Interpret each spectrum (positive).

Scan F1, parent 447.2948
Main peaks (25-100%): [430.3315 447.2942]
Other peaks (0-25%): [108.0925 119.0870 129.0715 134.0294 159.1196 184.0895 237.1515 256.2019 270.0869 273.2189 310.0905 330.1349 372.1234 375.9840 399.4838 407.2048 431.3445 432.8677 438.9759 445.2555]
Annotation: Best ion formula, uncertain: C21H44NaO8+. Another ion of the same compound would help confirm this. Elutes at 233 s.

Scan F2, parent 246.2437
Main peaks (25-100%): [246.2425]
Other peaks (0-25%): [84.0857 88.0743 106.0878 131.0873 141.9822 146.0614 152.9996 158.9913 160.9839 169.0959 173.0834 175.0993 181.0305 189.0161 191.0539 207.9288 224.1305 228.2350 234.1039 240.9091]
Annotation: Best ion formula, uncertain: C14H32NO2+. This scan alone may not settle the call. Elutes at 234 s.

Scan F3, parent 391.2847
Main peaks (25-100%): [337.2528 [C24H33O+ (3 H2O lost)] 355.2623 [C24H35O2+ (2 H2O lost)]]
Other peaks (0-25%): [105.0693 [C8H9+] 131.0835 147.1144 159.1184 161.1328 [C12H17+] 171.1185 193.1207 207.1356 213.1632 [C16H21+ (C8H18O4 lost)] 225.1602 229.1579 [C16H21O+ (C8H18O3 lost)] 233.1578 319.2426 [C24H31+ (H8O4 lost)] 338.2552 356.2682 360.0097 371.2585 372.2754 373.2725 [C24H37O3+ (H2O lost)] 374.2743]
Annotation: Ion formula C24H39O4+; adduct and structure open. This scan alone may not settle the call. Elutes at 236 s.

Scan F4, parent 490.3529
Main peaks (25-100%): [430.3336 [C27H44NO3+ (C2H4O2 lost)] 490.3527 [precursor]]
Other peaks (0-25%): [121.0639 [C8H9O+] 143.0828 147.0817 156.1010 [C8H14NO2+] 159.1196 161.1009 161.1342 165.0981 178.1218 [C11H16NO+] 255.2135 273.2229 274.2228 383.2932 [C26H39O2+ (C3H9NO3 lost)] 385.3033 412.3221 [C27H42NO2+ (C2H6O3 lost)] 413.3267 431.3373 445.5222 468.2815 472.3418 [C29H46NO4+ (H2O lost)]]
Annotation: Ion C29H48NO5+, likely [M+H]+ of C29H47NO5; structure open. This scan alone may not settle the call. Elutes at 243 s.

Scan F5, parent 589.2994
Main peaks (25-100%): [343.1660 [C19H23N2O4+] 344.1660 [C23H22NO2+] 464.2224 [C31H30NO3+ (C2H11N3O3 lost)] 589.3007 [precursor]]
Other peaks (0-25%): [211.1224 [C14H15N2+] 281.2223 [C16H29N2O2+] 283.1408 [C12H19N4O4+] 333.1856 [C23H25O2+] 346.1942 [C24H26O2+•] 348.2018 393.2014 [C20H29N2O6+ (C13H12N2 lost)] 406.2145 412.8975 421.2363 429.2170 [C27H29N2O3+ (C6H12N2O3 lost)] 465.2224 466.2136 467.2352 520.7340 527.2136 558.0190 586.0466]
Annotation: Ion C33H41N4O6+, likely [M+H]+ of C33H40N4O6; structure open. This scan alone may not settle the call. Elutes at 244 s.
Possible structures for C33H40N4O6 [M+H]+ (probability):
  C=CC1=C(C)C(CC2=NC(=Cc3[nH]c(CC4NC(=O)C(C)=C4CC)c(C)c3CCC(=O)O)C(CCC(=O)O)=C2C)NC1=O 0.28
  C=CC1=C(C)C(=O)NC1CC1=NC(=Cc2[nH]c(CC3NC(=O)C(CC)=C3C)c(C)c2CCC(=O)O)C(CCC(=O)O)=C1C 0.04
  something else 0.68

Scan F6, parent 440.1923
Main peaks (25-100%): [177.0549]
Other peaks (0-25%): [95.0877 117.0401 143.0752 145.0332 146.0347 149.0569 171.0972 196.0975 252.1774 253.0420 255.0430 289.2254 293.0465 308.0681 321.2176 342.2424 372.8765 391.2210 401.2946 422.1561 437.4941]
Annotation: Best ion formula, uncertain: C21H30NO9+. Elutes at 247 s.

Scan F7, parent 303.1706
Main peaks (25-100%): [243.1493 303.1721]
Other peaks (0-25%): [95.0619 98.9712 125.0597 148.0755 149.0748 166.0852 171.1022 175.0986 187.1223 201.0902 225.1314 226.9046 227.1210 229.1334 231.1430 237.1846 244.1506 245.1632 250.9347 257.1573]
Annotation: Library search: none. Candidate ion formulas, none certain: C17H23N2O3+ (score 0.24, explains 45%). Neutral losses: C2H4O2 to 243.1493. By mass alone: 171.1022 C9H15O3+, 125.0597 C7H9O2+. Elutes at 248 s.

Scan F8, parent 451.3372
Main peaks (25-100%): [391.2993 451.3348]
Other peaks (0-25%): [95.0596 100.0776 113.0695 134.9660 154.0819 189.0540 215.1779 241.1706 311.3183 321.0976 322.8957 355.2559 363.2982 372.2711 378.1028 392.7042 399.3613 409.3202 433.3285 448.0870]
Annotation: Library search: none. No confident formula. By mass alone: 95.0596 C5H7N2+. Elutes at 250 s.

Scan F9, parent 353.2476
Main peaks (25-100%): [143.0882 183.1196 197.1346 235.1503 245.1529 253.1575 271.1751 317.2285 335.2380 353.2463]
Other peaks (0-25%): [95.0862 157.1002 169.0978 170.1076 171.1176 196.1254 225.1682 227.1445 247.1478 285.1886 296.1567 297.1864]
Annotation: Best ion formula, uncertain: C24H33O2+. Elutes at 252 s.

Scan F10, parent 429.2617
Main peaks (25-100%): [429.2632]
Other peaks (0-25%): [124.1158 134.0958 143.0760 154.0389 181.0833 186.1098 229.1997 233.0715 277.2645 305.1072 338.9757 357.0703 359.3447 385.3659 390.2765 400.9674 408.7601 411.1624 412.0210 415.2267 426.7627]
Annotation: Best ion formula, uncertain: C24H38NaO5+. This scan alone may not settle the call. Elutes at 252 s.

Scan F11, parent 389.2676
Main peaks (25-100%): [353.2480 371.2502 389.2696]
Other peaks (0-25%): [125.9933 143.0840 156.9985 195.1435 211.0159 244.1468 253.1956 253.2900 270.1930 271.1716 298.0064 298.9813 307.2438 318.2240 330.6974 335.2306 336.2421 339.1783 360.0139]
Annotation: Ion C24H37O4+, likely [M+H]+ of C24H36O4; structure open. Elutes at 254 s.

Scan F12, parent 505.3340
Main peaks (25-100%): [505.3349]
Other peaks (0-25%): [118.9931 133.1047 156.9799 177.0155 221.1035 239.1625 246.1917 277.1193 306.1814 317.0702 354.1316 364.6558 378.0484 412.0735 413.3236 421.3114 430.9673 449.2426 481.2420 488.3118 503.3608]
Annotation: Best ion formula, uncertain: C24H50NaO9+. Another ion of the same compound would help confirm this. Elutes at 254 s.

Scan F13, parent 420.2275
Main peaks (25-100%): [295.1453 [C18H19N2O2+ (C7H11NO lost)]]
Other peaks (0-25%): [85.1007 120.0806 [C8H10N+] 137.1351 139.9920 166.0857 [C9H12NO2+] 167.0858 219.0929 222.1080 249.1369 268.2036 291.1660 296.1508 301.0554 303.1677 311.9539 372.2461 377.0016 393.9578 399.2888 401.3079 403.3235]
Annotation: Best ion formula, uncertain: C25H30N3O3+. Elutes at 262 s.

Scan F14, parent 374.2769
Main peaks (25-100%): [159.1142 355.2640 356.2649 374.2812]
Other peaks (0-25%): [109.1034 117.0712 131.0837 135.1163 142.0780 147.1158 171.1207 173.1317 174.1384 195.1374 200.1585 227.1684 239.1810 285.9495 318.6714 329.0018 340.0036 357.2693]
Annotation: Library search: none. No confident formula. By mass alone: 173.1317 C13H17+, 135.1163 C10H15+. Elutes at 265 s.

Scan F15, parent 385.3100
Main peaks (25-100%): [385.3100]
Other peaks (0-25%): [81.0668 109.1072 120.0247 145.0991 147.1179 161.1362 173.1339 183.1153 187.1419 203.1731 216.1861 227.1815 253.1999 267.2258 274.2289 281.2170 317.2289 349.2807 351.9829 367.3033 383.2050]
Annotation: Ion formula C26H41O2+; adduct and structure open. This scan alone may not settle the call. Elutes at 265 s.

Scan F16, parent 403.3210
Main peaks (25-100%): [385.3116 [C26H41O2+ (H2O lost)] 386.3113 403.3227 [precursor]]
Other peaks (0-25%): [107.0858 [C8H11+] 109.1037 119.0857 [C9H11+] 121.1015 [C9H13+] 129.0813 129.0916 [C7H13O2+] 159.0014 171.1137 176.8851 183.1177 [C14H15+] 187.1423 213.1680 227.1783 [C17H23+ (C9H20O3 lost)] 253.1909 254.2096 257.1923 281.2454 349.2839 367.3000 [C26H39O+ (2 H2O lost)]]
Annotation: Ion formula C26H43O3+; adduct and structure open. This scan alone may not settle the call. Elutes at 266 s.

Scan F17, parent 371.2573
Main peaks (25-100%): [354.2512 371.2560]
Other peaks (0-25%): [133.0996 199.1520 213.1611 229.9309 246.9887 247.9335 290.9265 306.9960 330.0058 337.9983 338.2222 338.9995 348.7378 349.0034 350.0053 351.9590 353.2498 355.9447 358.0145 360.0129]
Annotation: Best ion formula, uncertain: C24H35O3+. This scan alone may not settle the call. Elutes at 268 s.

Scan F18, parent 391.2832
Main peaks (25-100%): [355.2628 [C24H35O2+ (2 H2O lost)]]
Other peaks (0-25%): [93.0722 107.0852 119.0861 [C9H11+] 133.0987 143.0881 145.1008 [C11H13+] 147.1169 [C11H15+] 159.1185 161.1301 169.1033 173.1359 207.1398 213.1652 215.1776 245.1518 259.1716 319.2411 [C24H31+ (H8O4 lost)] 356.2682 357.2717 373.2731 [C24H37O3+ (H2O lost)] 374.2768]
Annotation: [M+H-H2O]+ of C24H40O5; probably cholic acid, CC(CCC(=O)O)C1CCC2C3C(O)CC4CC(O)CCC4(C)C3CC(O)C12C or a near isomer. Class: Steroids and steroid derivatives. This scan alone may not settle the call. Elutes at 270 s.
Possible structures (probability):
  cholic acid, CC(CCC(=O)O)C1CCC2C3C(O)CC4CC(O)CCC4(C)C3CC(O)C12C as [M+H-H2O]+ 0.15
  3a,4b,12a-Trihydroxy-5b-cholanoic acid, CC(CCC(=O)O)C1CCC2C3CCC4C(O)C(O)CCC4(C)C3CC(O)C12C as [M+H-H2O]+ 0.05
  CC(CCC(=O)O)C1CCC2C3CCC4(O)CC(O)CCC4(C)C3CC(O)C12C as [M+H-H2O]+ 0.05
  3beta-Hydroxy-11-oxo-5beta-cholan-24-oic Acid, CC(CCC(=O)O)C1CCC2C3CCC4CC(O)CCC4(C)C3C(=O)CC12C as [M+H]+ 0.04
  6a,12a-Dihydroxylithocholic acid, CC(CCC(=O)O)C1CCC2C3CC(O)C4CC(O)CCC4(C)C3CC(O)C12C as [M+H-H2O]+ 0.04
  something else 0.67

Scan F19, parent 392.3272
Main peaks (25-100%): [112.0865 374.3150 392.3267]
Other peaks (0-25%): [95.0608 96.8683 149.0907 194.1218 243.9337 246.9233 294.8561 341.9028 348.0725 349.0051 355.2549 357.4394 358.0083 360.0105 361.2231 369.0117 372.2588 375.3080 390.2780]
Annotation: Best ion formula, uncertain: C23H42N3O2+. Elutes at 284 s.

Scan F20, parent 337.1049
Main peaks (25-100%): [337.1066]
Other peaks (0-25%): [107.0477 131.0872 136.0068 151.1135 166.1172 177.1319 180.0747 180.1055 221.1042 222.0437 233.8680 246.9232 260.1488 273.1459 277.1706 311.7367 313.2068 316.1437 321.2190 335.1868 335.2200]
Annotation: Ion formula C18H18NaO5+; adduct and structure open. Another ion of the same compound would help confirm this. Elutes at 284 s.

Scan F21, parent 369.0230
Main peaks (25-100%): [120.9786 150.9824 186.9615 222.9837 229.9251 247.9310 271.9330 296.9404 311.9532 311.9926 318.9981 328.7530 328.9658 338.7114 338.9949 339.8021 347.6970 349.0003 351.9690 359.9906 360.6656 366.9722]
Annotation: Reads as inorganic or metal-containing ion. Elutes at 288 s.

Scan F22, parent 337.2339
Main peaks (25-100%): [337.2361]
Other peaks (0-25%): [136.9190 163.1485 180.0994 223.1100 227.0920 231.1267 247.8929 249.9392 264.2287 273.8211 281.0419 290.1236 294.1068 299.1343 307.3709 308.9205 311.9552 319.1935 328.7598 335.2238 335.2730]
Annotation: Best ion formula, uncertain: C18H34NaO4+. Another ion of the same compound would help confirm this. Elutes at 291 s.

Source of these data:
Source: Homo sapiens
Instrument: impact
Sample metadata: material: feces; method: C18 reverse phase, ESI positive, Maxis Impact HD; time: day 24; extract: ethanol-water (9:1); clinical group: healthy
Project: Malawi Legume Study
Repository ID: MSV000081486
